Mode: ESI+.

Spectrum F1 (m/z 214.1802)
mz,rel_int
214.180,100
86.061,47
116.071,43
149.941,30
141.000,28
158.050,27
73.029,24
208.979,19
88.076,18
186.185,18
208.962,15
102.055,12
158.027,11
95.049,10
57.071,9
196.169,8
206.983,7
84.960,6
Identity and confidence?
Mass differences fit H2O to 196.169, CO to 186.185. C12H24NO2+; most likely C12H23NO2 as [M+H]+. No structure assigned. It comes off at 5.9 min.

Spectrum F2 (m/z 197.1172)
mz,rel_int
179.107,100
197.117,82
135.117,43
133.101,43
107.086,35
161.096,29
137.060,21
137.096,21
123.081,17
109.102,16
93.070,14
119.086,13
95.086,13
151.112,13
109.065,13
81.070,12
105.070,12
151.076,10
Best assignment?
Mass differences fit H2O to 179.107, 2 H2O to 161.096, C2H4O2 to 137.096, CH2O2 + H2O to 133.101. Likely Loliolide, CC1(C)CC(O)CC2(C)OC(=O)C=C12 (C11H16O3, [M+H]+). Class: Benzofurans. It comes off at 6.1 min.
Ranked candidates for C11H16O3 [M+H]+: 83% Loliolide, CC1(C)CC(O)CC2(C)OC(=O)C=C12; 17% none of these

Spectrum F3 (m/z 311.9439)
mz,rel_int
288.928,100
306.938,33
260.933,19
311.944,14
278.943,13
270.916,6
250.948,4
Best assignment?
Likely inorganic or metal-containing ion. It comes off at 6.1 min.

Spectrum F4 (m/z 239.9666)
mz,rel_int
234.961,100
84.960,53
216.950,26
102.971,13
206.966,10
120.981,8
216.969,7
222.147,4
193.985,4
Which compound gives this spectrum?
Likely inorganic or metal-containing ion. It comes off at 6.2 min.

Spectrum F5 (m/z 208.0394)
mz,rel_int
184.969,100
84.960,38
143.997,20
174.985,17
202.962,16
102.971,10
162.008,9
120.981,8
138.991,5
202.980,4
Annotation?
Likely inorganic or metal-containing ion. It comes off at 6.2 min.

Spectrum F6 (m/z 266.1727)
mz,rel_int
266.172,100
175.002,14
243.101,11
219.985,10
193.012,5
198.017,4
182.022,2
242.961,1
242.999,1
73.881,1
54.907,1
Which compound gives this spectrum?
Ion formula C13H25NNaO3+; adduct and structure open. Another ion of the same compound would help confirm this. It comes off at 6.2 min.

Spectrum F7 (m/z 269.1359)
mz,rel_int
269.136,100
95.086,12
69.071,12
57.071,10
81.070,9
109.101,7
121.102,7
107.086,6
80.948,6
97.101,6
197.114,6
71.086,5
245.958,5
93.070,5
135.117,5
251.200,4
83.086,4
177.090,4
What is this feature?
Ion formula probably C12H22NaO5+. Another ion of the same compound would help confirm this. It comes off at 6.3 min.

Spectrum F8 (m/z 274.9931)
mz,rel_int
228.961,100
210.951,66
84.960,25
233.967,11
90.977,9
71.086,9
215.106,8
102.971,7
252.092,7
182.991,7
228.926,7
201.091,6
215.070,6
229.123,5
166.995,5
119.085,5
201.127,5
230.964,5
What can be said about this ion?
Likely inorganic or metal-containing ion. It comes off at 6.3 min.

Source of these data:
Run type: blank
Method: laboratory 7
Study: DOM LC-MS/MS Interlab Comparison 2020 COMPILED Dataset
